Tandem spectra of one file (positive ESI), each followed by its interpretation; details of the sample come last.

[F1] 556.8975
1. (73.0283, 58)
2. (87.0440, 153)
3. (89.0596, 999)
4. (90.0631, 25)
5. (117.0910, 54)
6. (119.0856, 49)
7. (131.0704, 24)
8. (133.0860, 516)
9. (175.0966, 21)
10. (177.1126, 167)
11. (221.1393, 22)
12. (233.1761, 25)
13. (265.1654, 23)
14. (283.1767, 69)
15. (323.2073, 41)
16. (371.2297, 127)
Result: Low-mass fragments fit 117.0910 C6H13O2+, 89.0596 C4H9O2+, 87.0440 C4H7O2+, 73.0283 C3H5O2+. Often a marker: 89.0596 (polyethylene glycol unit); isomers are possible. No formula scored well. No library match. RT 603 s.

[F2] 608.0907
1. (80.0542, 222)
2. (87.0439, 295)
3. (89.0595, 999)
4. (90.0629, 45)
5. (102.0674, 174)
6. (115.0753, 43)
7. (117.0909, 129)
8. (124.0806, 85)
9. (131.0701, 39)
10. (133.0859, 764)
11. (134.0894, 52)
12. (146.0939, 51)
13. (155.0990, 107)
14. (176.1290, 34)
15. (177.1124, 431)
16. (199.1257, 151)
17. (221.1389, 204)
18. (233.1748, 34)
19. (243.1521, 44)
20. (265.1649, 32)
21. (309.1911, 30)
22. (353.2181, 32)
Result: Low-mass fragments fit 117.0909 C6H13O2+, 89.0595 C4H9O2+, 87.0439 C4H7O2+. Often a marker: 89.0595 (polyethylene glycol unit); isomers are possible. Tentative formulas, best first: C17H28N3O17P2+ 0.26. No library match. RT 602 s.

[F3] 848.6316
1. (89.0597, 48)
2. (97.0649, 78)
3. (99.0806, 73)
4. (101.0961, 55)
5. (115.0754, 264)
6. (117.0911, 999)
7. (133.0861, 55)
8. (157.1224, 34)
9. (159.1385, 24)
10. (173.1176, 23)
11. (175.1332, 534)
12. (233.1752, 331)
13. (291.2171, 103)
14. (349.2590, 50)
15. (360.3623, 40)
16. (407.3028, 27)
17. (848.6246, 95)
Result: Best ion formula, uncertain: C42H90NO15+. Confidence 0.56. RT 603 s.
Peaks: 89.0597: C4H9O2+ | 97.0649: C6H9O+ | 99.0806: C6H11O+ | 101.0961: C6H13O+ | 115.0754: C6H11O2+ | 117.0911: C6H13O2+ | 175.1332: C9H19O3+ | 233.1752: C12H25O4+ | 291.2171: C15H31O5+ | 349.2590: C18H37O6+ | 848.6246: precursor
Candidates for C42H86O15 [M+NH4]+, with the chance of each: CC(O)COC(C)COC(C)COC(C)COC(C)COC(C)COC(C)COC(C)COC(C)COC(C)COC(C)COC(C)COC(C)COC(C)CO (0.18) | OCCCOCCCOCCCOCCCOCCCOCCCOCCCOCCCOCCCOCCCOCCCOCCCOCCCOCCCO (0.03) | something else (0.79)

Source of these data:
Organism or sample type: Escherichia coli
Mass spectrometer: Orbitrap ID-X
Sample: extract: XAD resin; method: Orbitrap ID-X LC-MS/MS; medium: M20
Data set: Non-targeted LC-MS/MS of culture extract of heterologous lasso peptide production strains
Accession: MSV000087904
